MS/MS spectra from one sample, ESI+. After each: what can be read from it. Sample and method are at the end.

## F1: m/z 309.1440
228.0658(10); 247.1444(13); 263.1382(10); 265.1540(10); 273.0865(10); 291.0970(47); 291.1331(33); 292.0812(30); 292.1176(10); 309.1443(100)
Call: Unassigned. Retention 3.0 min.

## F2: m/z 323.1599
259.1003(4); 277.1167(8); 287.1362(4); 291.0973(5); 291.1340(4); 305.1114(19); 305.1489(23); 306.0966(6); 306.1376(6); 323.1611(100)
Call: No annotation. Retention 3.1 min.

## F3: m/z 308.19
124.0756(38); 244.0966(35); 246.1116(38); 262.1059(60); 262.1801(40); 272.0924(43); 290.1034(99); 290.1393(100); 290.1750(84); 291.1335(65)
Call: No annotation. Retention 3.1 min.

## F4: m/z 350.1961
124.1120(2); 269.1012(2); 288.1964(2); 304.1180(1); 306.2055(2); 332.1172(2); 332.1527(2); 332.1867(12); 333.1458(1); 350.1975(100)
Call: Small ions: 124.1120 C8H14N+. Retention 3.1 min.

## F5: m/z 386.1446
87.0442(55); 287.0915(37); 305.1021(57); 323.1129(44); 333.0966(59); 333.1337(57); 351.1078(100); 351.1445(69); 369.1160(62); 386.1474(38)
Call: Small ions: 87.0442 C4H7O2+. Retention 3.1 min.

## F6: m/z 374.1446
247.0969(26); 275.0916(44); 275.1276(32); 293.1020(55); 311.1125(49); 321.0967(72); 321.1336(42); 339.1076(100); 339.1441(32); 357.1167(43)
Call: No annotation. Retention 3.1 min.

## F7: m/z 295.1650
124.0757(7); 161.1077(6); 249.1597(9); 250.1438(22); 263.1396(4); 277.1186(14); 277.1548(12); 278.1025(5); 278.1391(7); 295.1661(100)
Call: Small ions: 161.1077 C10H13N2+, 124.0757 C7H10NO+. Retention 3.1 min.

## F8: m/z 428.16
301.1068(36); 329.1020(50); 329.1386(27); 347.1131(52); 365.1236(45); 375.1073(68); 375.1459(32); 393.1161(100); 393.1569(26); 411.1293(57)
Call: Likely metal adduct ion. This scan alone may not settle the call. Estimated probability 0.72. Retention 3.1 min.

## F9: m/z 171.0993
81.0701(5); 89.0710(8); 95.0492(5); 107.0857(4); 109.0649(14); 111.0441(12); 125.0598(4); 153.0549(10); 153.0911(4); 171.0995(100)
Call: Small ions: 125.0598 C7H9O2+, 111.0441 C6H7O2+, 95.0492 C6H7O+. Retention 3.1 min.

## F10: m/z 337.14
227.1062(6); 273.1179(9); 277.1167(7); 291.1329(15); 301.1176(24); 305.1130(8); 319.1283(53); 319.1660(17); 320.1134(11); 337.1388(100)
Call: Not annotated. Retention 3.2 min.

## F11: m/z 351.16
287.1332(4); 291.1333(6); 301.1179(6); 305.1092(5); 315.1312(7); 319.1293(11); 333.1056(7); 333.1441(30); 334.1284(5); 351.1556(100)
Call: Likely calcium adduct ion: CaC16H27N2O4+. Estimated probability 0.59. Retention 3.2 min.

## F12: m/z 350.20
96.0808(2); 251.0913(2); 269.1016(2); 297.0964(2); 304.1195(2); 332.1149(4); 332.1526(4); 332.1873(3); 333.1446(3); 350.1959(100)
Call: Small ions: 96.0808 C6H10N+. Retention 3.2 min.

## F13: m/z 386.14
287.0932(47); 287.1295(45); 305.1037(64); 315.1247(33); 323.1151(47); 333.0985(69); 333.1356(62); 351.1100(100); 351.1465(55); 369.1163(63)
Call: Not annotated. Retention 3.2 min.

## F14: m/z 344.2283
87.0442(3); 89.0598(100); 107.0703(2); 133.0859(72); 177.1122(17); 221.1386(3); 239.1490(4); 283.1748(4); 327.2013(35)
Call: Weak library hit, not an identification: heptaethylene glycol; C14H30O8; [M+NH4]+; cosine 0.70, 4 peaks. Small ions: 133.0859 C6H13O3+, 89.0598 C4H9O2+. Possible markers: 133.0859 (polyethylene glycol unit), 89.0598 (polyethylene glycol unit). Retention 3.3 min.

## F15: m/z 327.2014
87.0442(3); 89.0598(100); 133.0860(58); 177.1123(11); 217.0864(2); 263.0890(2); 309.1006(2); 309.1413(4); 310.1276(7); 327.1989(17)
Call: Small ions: 133.0860 C6H13O3+, 89.0598 C4H9O2+. Possible markers: 133.0860 (polyethylene glycol unit), 89.0598 (polyethylene glycol unit). Retention 3.3 min.

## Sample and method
Source given for the study: environmental samples
Instrument: Q Exactive
Setting: coral reef, Moorea
Extract: solid-phase extraction (PPL)
Material: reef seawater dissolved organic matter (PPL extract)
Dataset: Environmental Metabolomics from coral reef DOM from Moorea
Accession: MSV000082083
